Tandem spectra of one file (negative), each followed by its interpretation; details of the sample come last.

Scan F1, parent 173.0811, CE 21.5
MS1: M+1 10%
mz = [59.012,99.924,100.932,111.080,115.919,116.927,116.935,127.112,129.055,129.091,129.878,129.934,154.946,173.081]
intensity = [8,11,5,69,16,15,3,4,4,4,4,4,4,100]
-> Likely inorganic or metal-containing ion. A better scan would help confirm this. (p = 0.78). RT = 15.6 min

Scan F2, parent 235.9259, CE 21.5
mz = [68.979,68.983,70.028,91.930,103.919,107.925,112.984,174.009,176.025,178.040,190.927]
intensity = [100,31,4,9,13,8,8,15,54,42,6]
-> Likely inorganic or metal-containing ion. A better scan would help confirm this. (p = 0.78) The spectrum may be mixed. RT = 15.6 min

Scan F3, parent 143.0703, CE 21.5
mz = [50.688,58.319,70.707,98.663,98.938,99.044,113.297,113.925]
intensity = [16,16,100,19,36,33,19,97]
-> Likely inorganic or metal-containing ion. A better scan would help confirm this. (p = 0.78) The spectrum may be mixed. RT = 15.6 min

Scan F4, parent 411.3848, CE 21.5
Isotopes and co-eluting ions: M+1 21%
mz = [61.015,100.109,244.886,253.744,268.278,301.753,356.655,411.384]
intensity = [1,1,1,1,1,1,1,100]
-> Best ion formula, uncertain: C26H51O3-. A better scan would help confirm this. RT = 15.6 min

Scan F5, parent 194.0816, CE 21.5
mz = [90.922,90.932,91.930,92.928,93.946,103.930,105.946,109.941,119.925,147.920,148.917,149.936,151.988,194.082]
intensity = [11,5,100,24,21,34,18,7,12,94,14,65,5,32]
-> Likely inorganic or metal-containing ion. (p = 0.80) The spectrum may be mixed. RT = 15.6 min

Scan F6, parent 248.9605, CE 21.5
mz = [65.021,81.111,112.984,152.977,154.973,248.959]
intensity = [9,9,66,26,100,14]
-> Likely inorganic or metal-containing ion. (p = 0.80). RT = 15.6 min

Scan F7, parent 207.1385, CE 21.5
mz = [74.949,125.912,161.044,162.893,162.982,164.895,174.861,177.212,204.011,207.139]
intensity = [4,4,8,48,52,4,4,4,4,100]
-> Likely inorganic or metal-containing ion. (p = 0.80) The spectrum may be mixed. RT = 15.6 min

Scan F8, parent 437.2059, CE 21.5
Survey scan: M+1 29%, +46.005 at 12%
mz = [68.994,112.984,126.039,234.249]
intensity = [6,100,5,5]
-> Best ion formula, uncertain: C23H30N2NaO5-. Another ion of the same compound would help confirm this. RT = 15.6 min

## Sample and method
Species: Solanum lycopersicum
Acquired on: Thermo Q Exactive Plus Orbitrap
Run details: method: C30 reversed phase, negative mode; material: roots; treatment: control (no waterlogging); extract: isopropanol/chloroform/methanol lipid extraction; strain: Moneymaker; chromatography: Reversed phase; Thermo Accucore C30 (150 x 2.1mm,2.6um)
Title: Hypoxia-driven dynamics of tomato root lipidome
